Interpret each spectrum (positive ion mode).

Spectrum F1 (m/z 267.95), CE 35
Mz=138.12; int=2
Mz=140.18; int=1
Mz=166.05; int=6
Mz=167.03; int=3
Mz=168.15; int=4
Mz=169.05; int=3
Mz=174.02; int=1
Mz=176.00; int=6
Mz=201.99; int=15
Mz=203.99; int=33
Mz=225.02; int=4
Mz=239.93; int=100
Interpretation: Likely inorganic or metal-containing ion. A better scan would help confirm this. (p = 0.78). tR 4.1 min.

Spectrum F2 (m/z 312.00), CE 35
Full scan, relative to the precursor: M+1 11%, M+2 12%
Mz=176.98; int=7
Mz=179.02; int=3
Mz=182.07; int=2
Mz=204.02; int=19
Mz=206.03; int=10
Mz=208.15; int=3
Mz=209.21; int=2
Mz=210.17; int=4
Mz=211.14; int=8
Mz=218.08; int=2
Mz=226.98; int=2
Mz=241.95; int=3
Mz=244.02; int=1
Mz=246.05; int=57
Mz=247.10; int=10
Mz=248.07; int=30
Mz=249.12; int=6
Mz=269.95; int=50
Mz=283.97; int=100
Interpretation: Likely inorganic or metal-containing ion. A better scan would help confirm this. (p = 0.78). tR 4.4 min.

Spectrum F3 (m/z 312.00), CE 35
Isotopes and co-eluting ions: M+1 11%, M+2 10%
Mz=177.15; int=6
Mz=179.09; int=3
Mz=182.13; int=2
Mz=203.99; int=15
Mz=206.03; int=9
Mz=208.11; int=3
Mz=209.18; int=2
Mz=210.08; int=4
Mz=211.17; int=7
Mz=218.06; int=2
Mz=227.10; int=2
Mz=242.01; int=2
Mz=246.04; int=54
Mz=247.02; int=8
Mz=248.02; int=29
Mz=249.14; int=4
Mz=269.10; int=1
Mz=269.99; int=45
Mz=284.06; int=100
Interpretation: Likely inorganic or metal-containing ion. A better scan would help confirm this. (p = 0.78). tR 4.2 min.

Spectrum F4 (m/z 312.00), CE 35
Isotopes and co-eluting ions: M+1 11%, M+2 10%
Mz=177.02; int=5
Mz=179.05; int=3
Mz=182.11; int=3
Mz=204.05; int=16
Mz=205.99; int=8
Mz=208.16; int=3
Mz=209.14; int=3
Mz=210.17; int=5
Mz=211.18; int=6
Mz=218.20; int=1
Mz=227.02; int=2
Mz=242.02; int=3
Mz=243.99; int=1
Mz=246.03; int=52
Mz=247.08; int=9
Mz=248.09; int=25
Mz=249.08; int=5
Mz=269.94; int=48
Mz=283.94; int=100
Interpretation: Likely inorganic or metal-containing ion. A better scan would help confirm this. (p = 0.78). tR 4.2 min.

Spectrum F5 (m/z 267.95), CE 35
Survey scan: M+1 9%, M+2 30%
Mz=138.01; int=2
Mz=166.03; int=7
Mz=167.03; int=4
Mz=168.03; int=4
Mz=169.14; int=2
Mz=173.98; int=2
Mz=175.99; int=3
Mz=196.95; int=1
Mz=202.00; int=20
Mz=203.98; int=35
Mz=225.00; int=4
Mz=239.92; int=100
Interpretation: Likely inorganic or metal-containing ion. A better scan would help confirm this. (p = 0.78). tR 4.2 min.

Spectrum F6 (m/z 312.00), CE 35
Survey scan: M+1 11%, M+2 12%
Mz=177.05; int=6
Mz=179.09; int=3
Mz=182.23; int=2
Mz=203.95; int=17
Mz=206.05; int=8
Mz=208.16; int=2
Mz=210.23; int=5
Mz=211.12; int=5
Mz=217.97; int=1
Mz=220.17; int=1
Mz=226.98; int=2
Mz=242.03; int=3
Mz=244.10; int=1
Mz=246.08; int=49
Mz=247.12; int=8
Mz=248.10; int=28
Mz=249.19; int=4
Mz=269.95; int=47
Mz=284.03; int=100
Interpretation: Likely inorganic or metal-containing ion. A better scan would help confirm this. (p = 0.78). tR 4.2 min.

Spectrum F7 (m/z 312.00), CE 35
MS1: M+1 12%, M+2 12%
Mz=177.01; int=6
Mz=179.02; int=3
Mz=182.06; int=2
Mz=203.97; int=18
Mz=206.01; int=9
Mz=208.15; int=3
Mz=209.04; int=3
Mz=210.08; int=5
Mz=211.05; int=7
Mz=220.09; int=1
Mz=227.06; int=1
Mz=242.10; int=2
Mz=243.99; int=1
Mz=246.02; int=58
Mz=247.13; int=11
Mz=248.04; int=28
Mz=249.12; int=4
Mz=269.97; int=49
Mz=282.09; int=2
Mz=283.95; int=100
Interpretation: Likely inorganic or metal-containing ion. A better scan would help confirm this. (p = 0.78). tR 4.3 min.

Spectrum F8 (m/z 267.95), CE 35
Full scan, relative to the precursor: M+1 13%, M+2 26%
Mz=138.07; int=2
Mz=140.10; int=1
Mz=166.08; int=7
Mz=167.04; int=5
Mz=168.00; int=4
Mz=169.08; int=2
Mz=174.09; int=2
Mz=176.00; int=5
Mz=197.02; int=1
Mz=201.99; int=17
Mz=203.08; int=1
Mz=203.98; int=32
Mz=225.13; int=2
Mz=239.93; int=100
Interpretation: Likely inorganic or metal-containing ion. (p = 0.80). tR 4.4 min.

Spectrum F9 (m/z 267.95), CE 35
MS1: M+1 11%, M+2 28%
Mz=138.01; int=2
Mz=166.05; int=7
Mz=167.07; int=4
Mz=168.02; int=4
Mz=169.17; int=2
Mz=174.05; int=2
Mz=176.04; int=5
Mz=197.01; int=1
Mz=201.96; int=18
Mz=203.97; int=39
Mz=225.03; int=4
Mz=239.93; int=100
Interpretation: Likely inorganic or metal-containing ion. A better scan would help confirm this. (p = 0.78). tR 4.1 min.

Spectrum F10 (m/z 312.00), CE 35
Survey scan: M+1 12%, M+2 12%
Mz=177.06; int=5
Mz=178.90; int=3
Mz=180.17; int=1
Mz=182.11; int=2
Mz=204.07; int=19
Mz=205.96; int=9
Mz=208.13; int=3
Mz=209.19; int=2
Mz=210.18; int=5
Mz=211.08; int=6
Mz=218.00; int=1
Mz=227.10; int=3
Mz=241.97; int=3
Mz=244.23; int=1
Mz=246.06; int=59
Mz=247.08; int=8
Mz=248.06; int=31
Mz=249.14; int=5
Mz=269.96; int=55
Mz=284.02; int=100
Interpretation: Likely inorganic or metal-containing ion. A better scan would help confirm this. (p = 0.78). tR 4.3 min.

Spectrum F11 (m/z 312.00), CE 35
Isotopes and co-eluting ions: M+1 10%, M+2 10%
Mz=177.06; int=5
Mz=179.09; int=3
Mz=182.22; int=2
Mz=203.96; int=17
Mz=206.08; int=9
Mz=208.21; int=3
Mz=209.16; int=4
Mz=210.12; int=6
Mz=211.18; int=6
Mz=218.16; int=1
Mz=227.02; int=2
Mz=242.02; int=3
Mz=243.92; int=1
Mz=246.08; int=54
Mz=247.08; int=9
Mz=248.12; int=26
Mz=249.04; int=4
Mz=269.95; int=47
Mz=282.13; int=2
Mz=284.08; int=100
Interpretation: Likely inorganic or metal-containing ion. A better scan would help confirm this. (p = 0.78). tR 4.1 min.

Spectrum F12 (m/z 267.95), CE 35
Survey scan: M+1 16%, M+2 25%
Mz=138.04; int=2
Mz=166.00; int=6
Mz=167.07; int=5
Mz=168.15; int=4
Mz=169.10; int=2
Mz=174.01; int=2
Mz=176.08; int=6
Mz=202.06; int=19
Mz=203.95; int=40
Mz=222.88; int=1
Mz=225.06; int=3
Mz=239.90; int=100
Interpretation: Likely inorganic or metal-containing ion. A better scan would help confirm this. (p = 0.78). tR 4.3 min.

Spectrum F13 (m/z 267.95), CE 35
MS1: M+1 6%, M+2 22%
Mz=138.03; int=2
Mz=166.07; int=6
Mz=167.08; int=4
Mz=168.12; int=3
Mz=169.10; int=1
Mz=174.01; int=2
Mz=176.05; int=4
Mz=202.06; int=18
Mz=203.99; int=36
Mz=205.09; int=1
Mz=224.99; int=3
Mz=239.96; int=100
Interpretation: Likely inorganic or metal-containing ion. A better scan would help confirm this. (p = 0.78). tR 4.2 min.

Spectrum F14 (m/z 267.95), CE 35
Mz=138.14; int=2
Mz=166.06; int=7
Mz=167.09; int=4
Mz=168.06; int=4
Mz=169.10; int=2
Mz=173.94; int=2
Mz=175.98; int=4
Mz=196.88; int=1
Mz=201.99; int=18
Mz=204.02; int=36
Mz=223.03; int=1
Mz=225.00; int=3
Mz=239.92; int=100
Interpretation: Likely inorganic or metal-containing ion. A better scan would help confirm this. (p = 0.78). tR 4.3 min.

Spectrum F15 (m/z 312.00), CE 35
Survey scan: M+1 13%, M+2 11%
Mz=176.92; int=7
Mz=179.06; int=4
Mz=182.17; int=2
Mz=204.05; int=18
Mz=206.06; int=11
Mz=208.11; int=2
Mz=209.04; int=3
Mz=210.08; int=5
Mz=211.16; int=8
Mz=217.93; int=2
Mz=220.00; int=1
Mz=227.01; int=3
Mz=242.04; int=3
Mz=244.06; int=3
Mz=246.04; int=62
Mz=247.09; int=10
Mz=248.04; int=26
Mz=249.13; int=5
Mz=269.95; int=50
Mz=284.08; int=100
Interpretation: Likely inorganic or metal-containing ion. A better scan would help confirm this. (p = 0.78). tR 4.2 min.

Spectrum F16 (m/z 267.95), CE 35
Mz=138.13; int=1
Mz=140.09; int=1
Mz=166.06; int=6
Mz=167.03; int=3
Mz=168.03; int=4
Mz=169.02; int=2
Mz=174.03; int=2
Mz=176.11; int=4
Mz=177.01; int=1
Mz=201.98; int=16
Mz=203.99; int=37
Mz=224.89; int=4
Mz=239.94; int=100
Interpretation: Likely inorganic or metal-containing ion. A better scan would help confirm this. (p = 0.78). tR 4.2 min.

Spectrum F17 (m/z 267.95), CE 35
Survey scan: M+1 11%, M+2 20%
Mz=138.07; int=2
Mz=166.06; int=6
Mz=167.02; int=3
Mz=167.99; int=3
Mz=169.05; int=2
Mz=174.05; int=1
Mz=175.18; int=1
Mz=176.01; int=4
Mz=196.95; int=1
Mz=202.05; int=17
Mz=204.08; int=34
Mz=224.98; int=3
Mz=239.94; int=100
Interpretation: Likely inorganic or metal-containing ion. A better scan would help confirm this. (p = 0.78). tR 4.2 min.

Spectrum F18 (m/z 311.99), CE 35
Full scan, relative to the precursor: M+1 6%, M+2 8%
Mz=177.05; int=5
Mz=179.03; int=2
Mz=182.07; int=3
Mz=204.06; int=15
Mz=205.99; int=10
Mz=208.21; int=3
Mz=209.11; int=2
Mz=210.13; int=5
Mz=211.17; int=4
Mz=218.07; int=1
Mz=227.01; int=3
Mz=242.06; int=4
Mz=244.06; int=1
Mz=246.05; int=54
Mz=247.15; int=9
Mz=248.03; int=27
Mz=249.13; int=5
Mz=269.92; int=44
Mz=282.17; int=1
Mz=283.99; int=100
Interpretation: Likely inorganic or metal-containing ion. A better scan would help confirm this. (p = 0.78). tR 4.3 min.

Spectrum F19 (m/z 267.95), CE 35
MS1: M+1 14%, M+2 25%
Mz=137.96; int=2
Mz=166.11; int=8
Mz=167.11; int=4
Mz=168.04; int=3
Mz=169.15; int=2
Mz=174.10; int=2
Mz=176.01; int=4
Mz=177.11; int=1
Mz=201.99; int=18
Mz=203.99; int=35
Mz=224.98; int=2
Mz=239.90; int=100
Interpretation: Likely inorganic or metal-containing ion. A better scan would help confirm this. (p = 0.78). tR 4.3 min.

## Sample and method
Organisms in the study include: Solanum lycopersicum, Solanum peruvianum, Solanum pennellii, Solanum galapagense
Acquired on: LTQ-FT (Thermo Fisher Scientific)
Sample: cultivar: Furikoma; organism: Solanum lycopersicum; tissue: fruit
Project: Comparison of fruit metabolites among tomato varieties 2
